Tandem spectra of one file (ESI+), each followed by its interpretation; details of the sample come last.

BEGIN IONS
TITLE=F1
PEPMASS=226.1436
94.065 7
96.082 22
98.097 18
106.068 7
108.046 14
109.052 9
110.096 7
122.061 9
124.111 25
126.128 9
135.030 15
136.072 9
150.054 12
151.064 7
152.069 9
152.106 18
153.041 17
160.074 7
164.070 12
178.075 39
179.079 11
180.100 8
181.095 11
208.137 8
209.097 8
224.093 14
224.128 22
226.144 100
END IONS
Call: Ion formula probably C12H20NO3+. This spectrum alone may not be enough to confirm it. Observed at 0.4 min.

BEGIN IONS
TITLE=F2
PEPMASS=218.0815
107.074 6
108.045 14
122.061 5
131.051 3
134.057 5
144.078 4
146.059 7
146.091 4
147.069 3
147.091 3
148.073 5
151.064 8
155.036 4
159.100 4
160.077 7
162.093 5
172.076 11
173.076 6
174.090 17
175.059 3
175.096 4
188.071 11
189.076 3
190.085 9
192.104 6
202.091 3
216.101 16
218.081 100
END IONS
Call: Ion formula probably C12H12NO3+. This scan alone may not settle the call. Observed at 0.6 min.

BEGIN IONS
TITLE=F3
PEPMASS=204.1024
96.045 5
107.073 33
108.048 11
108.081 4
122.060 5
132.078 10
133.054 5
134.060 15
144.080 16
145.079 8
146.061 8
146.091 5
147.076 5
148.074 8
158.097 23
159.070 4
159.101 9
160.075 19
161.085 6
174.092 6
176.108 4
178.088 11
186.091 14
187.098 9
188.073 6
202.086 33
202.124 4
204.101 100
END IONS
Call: Losses from the precursor: CO to 176.108, CH2O to 174.092, CH2O2 to 158.097. Ranked ion formulas (unconfirmed): C12H14NO2+, score 0.80. If C12H14NO2+: fragments: 186.091 C12H12NO+, 176.108 C11H14NO+, 174.092 C11H12NO+, 160.075 C10H10NO+, 158.097 C11H12N+, 146.061 C9H8NO+, 134.060 C8H8NO+, 122.060 C7H8NO+, 108.081 C7H10N+, 96.045 C5H6NO+. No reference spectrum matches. Observed at 0.5 min.

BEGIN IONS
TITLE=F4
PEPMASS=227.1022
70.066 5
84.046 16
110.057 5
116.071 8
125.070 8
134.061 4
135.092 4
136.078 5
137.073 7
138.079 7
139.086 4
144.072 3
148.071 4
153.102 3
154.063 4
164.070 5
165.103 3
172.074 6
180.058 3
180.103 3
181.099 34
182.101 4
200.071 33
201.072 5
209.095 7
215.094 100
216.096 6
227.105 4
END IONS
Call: Ion formula probably C10H15N2O4+. This spectrum alone may not be enough to confirm it. Some main peaks are unassigned, so the spectrum may be mixed. Observed at 0.6 min.

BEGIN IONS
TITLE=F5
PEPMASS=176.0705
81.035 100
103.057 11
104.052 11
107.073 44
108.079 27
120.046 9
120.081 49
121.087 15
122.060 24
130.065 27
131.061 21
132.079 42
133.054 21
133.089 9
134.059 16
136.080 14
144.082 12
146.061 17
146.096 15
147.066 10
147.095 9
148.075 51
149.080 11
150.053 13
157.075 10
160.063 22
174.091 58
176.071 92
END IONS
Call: Ion formula probably C10H10NO2+. Observed at 0.5 min.

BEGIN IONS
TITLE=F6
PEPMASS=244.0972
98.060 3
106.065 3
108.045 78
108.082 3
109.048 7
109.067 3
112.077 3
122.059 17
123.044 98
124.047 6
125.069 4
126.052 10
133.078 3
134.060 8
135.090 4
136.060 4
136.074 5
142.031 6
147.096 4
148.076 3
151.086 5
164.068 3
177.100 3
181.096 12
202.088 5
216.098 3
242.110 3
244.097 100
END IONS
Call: Ranked ion formulas (unconfirmed): C14H14NO3+, score 0.61. If right, neutral C14H13NO3, [M+H]+. If C14H14NO3+: main product ions: 134.060 C8H8NO+, 123.044 C7H7O2+, 122.059 C7H8NO+, 108.045 C6H6NO+. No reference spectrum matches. Observed at 0.6 min.

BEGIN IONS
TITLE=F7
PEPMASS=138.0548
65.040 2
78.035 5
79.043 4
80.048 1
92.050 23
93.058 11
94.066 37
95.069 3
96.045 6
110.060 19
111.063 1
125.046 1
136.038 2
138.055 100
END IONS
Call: Ion formula probably C7H8NO2+. This spectrum alone may not be enough to confirm it. Confidence 0.84. Observed at 0.3 min.
Peak formulas, by exact mass: 138.055: precursor; 110.060: C6H8NO+; 96.045: C5H6NO+; 94.066: C6H8N+; 93.058: C6H7N+•; 92.050: C6H6N+; 79.043: C5H5N+•

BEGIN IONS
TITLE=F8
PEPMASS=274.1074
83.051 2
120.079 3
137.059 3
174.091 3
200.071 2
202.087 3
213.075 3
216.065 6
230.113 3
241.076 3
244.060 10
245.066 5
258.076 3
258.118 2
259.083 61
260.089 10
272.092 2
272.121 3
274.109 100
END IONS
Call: Ion C15H16NO4+, likely [M+H]+ of C15H15NO4; structure open. Observed at 0.7 min.

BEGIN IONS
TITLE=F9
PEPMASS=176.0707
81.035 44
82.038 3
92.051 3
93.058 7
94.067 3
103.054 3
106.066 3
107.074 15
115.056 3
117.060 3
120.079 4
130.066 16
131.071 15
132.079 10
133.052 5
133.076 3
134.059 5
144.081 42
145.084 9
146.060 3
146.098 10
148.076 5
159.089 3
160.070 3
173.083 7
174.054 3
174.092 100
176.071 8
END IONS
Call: The ion is C10H10NO2+. This scan alone may not settle the call. Observed at 0.6 min.

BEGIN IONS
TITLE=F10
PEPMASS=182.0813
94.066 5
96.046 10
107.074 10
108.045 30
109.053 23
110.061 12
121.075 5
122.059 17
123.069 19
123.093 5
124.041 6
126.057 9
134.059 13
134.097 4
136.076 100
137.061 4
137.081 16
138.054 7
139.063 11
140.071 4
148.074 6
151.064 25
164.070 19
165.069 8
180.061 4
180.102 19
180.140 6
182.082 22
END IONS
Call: [M+H]+ of C9H11NO3, probably Tyrosine, NC(Cc1ccc(O)cc1)C(=O)O. Likely class: Carboxylic acids and derivatives. This scan alone may not settle the call. Confidence 0.83. Observed at 0.4 min.
Candidates for C9H11NO3 [M+H]+, with the chance of each: Tyrosine, NC(Cc1ccc(O)cc1)C(=O)O 83%; other 17%
Peak formulas, by exact mass: 182.082: precursor; 164.070: C9H10NO2+; 151.064: C8H9NO2+•; 140.071: C7H10NO2+; 139.063: C7H9NO2+•; 136.076: C8H10NO+ tyrosine immonium; 134.059: C8H8NO+; 123.069: C7H9NO+•; 122.059: C7H8NO+; 108.045: C6H6NO+

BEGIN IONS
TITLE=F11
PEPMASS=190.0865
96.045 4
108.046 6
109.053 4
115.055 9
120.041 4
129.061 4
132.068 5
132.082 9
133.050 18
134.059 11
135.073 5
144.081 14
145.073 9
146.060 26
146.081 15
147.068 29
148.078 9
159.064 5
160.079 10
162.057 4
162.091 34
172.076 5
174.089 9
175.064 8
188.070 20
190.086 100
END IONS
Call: Ion C11H12NO2+, likely [M+H]+ of C11H11NO2; structure open. Observed at 0.7 min.

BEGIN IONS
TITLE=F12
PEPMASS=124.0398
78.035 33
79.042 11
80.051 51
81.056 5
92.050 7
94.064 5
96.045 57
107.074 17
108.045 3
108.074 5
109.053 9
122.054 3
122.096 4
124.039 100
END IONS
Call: Losses from the precursor: CO to 96.045, CO2 to 80.051, CH2O2 to 78.035. By mass alone: 96.045 C5H6NO+. No confident formula. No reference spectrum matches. Observed at 0.3 min.

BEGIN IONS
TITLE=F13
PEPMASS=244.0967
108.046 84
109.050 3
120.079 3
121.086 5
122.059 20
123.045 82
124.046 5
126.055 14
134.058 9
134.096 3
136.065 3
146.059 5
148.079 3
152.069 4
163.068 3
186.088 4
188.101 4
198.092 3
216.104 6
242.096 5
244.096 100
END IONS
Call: Ion formula probably C14H14NO3+. This spectrum alone may not be enough to confirm it. Observed at 0.6 min.

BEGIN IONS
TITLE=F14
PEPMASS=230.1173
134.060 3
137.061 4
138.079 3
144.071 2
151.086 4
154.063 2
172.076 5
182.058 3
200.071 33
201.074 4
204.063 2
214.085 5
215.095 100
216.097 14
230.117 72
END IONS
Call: Ion formula probably C14H16NO2+. This spectrum alone may not be enough to confirm it. Confidence 0.84. Observed at 0.6 min.
Peak formulas, by exact mass: 230.117: precursor; 215.095: C13H13NO2+•; 200.071: C12H10NO2+; 172.076: C11H10NO+; 137.061: C8H9O2+

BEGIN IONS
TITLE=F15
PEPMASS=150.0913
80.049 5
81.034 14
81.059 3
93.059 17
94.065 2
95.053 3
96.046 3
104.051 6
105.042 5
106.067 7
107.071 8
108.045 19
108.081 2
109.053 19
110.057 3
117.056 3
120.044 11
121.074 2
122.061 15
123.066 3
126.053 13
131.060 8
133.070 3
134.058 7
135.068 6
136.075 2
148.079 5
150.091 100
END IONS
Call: Ion formula probably C9H12NO+. This spectrum alone may not be enough to confirm it. Observed at 0.4 min.

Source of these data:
Source given for the study: food metagenome
Acquired on: maXis
Method: dilution 1x
Extract: ethanol
Material: AA Kenyan coffee beans raw
Title: GFOP - Food - Plate16 fruit/veg
MassIVE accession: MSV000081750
